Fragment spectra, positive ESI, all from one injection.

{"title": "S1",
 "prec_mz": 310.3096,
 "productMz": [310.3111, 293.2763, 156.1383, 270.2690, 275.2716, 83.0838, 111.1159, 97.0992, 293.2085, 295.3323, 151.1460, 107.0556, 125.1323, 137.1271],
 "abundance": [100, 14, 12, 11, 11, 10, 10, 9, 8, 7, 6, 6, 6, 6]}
Tentative composition C20H40NO+. It comes off at 465 s.

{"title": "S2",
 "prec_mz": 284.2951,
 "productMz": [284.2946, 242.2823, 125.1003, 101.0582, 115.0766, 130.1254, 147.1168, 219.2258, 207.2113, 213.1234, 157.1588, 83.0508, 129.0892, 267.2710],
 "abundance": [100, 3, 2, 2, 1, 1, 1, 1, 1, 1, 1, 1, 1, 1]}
Ion formula C18H38NO+; adduct and structure open. It comes off at 450 s.

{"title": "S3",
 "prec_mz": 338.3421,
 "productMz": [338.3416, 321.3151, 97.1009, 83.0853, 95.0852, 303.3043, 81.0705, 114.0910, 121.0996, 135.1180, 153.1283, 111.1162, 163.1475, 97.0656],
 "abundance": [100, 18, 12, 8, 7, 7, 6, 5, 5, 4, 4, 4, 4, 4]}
Likely formula C22H43NO ([M+H]+, ion C22H44NO+). (p = 0.94). It comes off at 461 s.
Peak assignments: 338.3416: C22H44NO+ (precursor); 321.3151: C22H41O+ loss of NH3; 303.3043: C22H39+ loss of H2O + NH3; 163.1475: C12H19+; 114.0910: C6H12NO+; 111.1162: C8H15+; 97.1009: C7H13+; 97.0656: C6H9O+; 95.0852: C7H11+; 83.0853: C6H11+; 81.0705: C6H9+

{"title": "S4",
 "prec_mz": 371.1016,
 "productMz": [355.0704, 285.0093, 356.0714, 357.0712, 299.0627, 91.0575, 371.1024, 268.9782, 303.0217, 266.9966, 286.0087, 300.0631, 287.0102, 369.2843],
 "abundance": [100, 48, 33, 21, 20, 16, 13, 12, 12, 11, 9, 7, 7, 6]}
Reads as siloxane background ion. (p = 0.95). It comes off at 454 s.

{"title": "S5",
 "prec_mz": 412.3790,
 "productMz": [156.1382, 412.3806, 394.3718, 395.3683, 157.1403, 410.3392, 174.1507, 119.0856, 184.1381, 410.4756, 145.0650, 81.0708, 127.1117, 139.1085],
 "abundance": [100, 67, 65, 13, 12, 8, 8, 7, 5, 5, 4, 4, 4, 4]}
Likely formula C25H49NO3 ([M+H]+, ion C25H50NO3+). (p = 0.83). It comes off at 452 s.
Peak assignments: 412.3806: C25H50NO3+ (precursor); 156.1382: C9H18NO+; 119.0856: C9H11+

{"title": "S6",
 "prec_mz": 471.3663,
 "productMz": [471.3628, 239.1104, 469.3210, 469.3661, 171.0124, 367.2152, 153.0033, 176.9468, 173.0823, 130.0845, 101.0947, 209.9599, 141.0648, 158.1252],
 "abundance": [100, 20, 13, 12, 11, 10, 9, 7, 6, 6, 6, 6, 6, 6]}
Low-mass fragments fit 141.0648 C6H9N2O2+. It comes off at 447 s.

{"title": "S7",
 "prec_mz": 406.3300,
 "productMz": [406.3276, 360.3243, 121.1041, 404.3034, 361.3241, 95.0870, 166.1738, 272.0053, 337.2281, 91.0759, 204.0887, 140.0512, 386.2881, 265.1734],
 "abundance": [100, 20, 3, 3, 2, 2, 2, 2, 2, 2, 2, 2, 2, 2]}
Tentative composition C23H45NNaO3+. This ion alone may not settle the call. (p = 0.66). It comes off at 461 s.
Peak assignments: 406.3276: C23H45NNaO3+ (precursor); 360.3243: C22H43NNaO+ loss of CH2O2; 91.0759: C4H11O2+

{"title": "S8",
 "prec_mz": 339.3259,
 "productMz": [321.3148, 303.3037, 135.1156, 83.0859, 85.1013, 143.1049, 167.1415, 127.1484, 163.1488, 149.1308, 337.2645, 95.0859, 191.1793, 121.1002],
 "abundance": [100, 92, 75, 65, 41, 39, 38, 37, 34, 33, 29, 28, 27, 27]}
A weak lead: FA 22:1, C22H42O2, [M+H]+. (p = 0.54). It comes off at 452 s.
Peak assignments: 321.3148: C22H41O+ loss of H2O; 303.3037: C22H39+ loss of 2 H2O; 163.1488: C12H19+; 135.1156: C10H15+; 127.1484: C9H19+; 121.1002: C9H13+; 95.0859: C7H11+; 85.1013: C6H13+; 83.0859: C6H11+

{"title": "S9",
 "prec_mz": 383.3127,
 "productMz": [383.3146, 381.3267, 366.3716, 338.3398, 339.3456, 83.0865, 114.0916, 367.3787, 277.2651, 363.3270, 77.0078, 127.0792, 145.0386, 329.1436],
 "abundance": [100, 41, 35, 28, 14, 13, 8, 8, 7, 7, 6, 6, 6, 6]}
Ion formula C21H44NaO4+; adduct and structure open. This ion alone may not settle the call. It comes off at 457 s.

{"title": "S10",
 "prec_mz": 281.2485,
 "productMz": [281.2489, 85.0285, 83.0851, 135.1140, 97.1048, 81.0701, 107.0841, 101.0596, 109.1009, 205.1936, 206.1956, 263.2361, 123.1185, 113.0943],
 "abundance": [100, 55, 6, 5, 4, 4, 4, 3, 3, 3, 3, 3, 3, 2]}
Likely formula C18H32O2 ([M+H]+, ion C18H33O2+). (p = 0.79). It comes off at 457 s.
Structure candidates for C18H32O2 [M+H]+, most likely first: CCCCCCCCCCCCC1CC(=O)C=C(C)O1 (in silico), p=0.14; 5,5-dihexylcyclohexane-1,3-dione, CCCCCCC1(CCCCCC)CC(=O)CC(=O)C1, p=0.04; something else, p=0.82
Peak assignments: 281.2489: C18H33O2+ (precursor); 263.2361: C18H31O+ loss of H2O; 205.1936: C15H25+ loss of C3H8O2; 109.1009: C8H13+; 101.0596: C5H9O2+; 85.0285: C4H5O2+; 83.0851: C6H11+; 81.0701: C6H9+

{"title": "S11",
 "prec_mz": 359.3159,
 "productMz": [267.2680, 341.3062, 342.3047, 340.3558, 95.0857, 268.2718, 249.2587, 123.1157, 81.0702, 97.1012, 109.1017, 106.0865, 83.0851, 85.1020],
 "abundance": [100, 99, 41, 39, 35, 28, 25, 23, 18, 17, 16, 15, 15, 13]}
A weak lead: MG 18:0, C21H42O4, [M+H]+. (p = 0.64). It comes off at 466 s.
Peak assignments: 341.3062: C21H41O3+ loss of H2O; 267.2680: C18H35O+ loss of C3H8O3; 249.2587: C18H33+; 123.1157: C9H15+; 109.1017: C8H13+; 97.1012: C7H13+; 95.0857: C7H11+; 85.1020: C6H13+; 83.0851: C6H11+; 81.0702: C6H9+

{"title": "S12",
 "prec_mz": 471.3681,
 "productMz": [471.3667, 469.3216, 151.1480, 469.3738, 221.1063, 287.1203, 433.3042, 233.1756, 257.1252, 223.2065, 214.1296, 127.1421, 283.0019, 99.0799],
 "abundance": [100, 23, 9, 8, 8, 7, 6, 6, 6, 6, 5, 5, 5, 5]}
Tentative composition C27H51O6+. This scan alone may not settle the call. It comes off at 450 s.

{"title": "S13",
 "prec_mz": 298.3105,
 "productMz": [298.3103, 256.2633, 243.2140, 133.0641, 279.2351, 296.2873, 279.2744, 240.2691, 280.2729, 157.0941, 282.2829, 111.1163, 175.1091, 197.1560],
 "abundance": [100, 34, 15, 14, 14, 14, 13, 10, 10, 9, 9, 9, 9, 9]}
Likely formula C19H39NO ([M+H]+, ion C19H40NO+). It comes off at 464 s.

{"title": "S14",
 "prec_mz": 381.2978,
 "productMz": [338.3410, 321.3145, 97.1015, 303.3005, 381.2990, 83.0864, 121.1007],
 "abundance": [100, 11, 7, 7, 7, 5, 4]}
Tentative composition C21H42NaO4+. This ion alone may not settle the call. Much of the strong signal is not assigned to this ion. It comes off at 461 s.

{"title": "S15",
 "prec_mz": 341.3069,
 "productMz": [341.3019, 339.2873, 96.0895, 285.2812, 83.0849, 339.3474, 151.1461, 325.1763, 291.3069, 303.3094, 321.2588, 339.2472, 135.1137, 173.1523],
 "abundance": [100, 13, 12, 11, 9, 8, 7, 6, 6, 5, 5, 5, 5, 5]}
Tentative composition C21H41O3+. This scan alone may not settle the call. It comes off at 465 s.

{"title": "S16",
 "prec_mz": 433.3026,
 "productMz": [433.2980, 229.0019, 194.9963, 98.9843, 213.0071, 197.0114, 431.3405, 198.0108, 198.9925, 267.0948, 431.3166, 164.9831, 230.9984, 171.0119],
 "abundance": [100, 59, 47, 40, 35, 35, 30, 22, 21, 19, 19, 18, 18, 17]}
No annotation. It comes off at 464 s.

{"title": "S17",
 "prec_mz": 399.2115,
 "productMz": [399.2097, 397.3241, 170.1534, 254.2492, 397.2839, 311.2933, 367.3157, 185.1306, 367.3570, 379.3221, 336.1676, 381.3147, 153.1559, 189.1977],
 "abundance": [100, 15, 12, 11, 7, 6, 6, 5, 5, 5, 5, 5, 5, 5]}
Not annotated. It comes off at 448 s.

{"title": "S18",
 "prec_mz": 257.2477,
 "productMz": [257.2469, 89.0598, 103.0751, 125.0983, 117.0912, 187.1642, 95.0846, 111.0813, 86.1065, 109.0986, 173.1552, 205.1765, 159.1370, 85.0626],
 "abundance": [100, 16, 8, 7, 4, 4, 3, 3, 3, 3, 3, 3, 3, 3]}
Ion formula C16H33O2+; adduct and structure open. It comes off at 455 s.

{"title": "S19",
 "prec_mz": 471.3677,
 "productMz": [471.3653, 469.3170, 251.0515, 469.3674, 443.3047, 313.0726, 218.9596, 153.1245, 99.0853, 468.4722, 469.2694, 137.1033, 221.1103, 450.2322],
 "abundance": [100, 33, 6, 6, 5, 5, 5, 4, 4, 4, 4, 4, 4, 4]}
Tentative composition C27H51O6+. This scan alone may not settle the call. It comes off at 449 s.

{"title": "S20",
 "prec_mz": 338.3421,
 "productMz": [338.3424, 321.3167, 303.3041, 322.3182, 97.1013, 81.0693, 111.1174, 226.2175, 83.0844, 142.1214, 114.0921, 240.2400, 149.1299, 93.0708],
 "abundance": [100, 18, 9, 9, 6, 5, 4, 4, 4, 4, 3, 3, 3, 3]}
A weak lead: FA 22:1 amide, C22H43NO, [M+H]+. It comes off at 459 s.

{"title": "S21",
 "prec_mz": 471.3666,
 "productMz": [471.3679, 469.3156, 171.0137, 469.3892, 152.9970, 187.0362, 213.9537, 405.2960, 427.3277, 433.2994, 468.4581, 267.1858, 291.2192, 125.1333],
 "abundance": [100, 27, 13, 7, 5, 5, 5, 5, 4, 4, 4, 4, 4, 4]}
Tentative composition C27H51O6+. This scan alone may not settle the call. It comes off at 448 s.

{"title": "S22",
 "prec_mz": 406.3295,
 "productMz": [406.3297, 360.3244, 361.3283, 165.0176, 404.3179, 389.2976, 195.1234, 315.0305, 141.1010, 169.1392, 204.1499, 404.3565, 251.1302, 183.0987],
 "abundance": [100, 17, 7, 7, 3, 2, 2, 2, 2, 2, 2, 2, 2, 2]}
Ion formula C23H45NNaO3+; adduct and structure open. This ion alone may not settle the call. It comes off at 460 s.

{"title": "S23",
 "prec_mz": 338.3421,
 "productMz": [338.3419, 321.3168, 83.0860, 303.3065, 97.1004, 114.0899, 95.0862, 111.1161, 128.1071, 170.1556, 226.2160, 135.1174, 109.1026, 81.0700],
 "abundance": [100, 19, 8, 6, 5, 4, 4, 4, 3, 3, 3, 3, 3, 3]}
Ion formula C22H44NO+; adduct and structure open. It comes off at 460 s.

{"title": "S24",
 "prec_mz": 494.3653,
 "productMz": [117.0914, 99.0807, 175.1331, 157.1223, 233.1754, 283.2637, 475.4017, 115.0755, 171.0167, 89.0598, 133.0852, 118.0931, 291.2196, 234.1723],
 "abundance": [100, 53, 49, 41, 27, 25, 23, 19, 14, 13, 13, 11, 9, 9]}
Tentative composition C29H52NO3S+. This scan alone may not settle the call. (p = 0.69). It comes off at 454 s.
Peak assignments: 283.2637: C18H35O2+; 175.1331: C9H19O3+; 157.1223: C9H17O2+; 117.0914: C6H13O2+; 115.0755: C6H11O2+; 99.0807: C6H11O+

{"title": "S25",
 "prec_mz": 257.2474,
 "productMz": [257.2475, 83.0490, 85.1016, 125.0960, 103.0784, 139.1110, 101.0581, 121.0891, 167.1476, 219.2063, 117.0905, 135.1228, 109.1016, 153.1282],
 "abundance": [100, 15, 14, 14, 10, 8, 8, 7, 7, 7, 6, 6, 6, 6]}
Ion formula C16H33O2+; adduct and structure open. It comes off at 453 s.

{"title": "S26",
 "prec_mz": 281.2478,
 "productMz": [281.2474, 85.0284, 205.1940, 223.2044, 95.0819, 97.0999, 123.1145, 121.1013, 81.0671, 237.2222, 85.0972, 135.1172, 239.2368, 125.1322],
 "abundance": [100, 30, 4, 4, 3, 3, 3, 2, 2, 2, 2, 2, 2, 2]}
Likely formula C18H32O2 ([M+H]+, ion C18H33O2+). (p = 0.78). It comes off at 458 s.
Structure candidates for C18H32O2 [M+H]+, most likely first: CCCCCCCCCCCCC1CC(=O)C=C(C)O1 (in silico), p=0.14; 5,5-dihexylcyclohexane-1,3-dione, CCCCCCC1(CCCCCC)CC(=O)CC(=O)C1, p=0.04; something else, p=0.82
Peak assignments: 281.2474: C18H33O2+ (precursor); 239.2368: C16H31O+ loss of C2H2O; 237.2222: C16H29O+ loss of C2H4O; 223.2044: C15H27O+ loss of C3H6O; 205.1940: C15H25+ loss of C3H8O2; 135.1172: C10H15+; 125.1322: C9H17+; 121.1013: C9H13+; 85.0284: C4H5O2+

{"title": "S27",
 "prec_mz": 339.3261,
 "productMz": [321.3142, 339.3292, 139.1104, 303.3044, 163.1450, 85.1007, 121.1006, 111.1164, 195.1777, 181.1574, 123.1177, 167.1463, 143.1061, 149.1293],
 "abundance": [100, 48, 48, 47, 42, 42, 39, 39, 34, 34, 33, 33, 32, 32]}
Ion formula C22H43O2+; adduct and structure open. It comes off at 451 s.

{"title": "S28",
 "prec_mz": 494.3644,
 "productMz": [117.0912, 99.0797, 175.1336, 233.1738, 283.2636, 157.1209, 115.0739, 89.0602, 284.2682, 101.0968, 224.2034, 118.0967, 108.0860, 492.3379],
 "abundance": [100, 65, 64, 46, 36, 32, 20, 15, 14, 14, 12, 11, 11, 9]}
Tentative composition C29H52NO3S+. This scan alone may not settle the call. (p = 0.64). It comes off at 453 s.
Peak assignments: 283.2636: C18H35O2+; 175.1336: C9H19O3+; 117.0912: C6H13O2+; 101.0968: C6H13O+; 99.0797: C6H11O+

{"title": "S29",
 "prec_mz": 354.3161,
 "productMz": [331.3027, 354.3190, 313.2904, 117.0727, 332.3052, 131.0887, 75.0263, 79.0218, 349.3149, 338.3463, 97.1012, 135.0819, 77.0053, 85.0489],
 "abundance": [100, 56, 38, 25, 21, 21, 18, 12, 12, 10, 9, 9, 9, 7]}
Low-mass fragments fit 97.1012 C7H13+. It comes off at 464 s.

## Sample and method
Acquired on: maXis
Study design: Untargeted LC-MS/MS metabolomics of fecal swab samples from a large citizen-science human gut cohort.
Run type: blank
Data set: AmericanGut3K dataset
MassIVE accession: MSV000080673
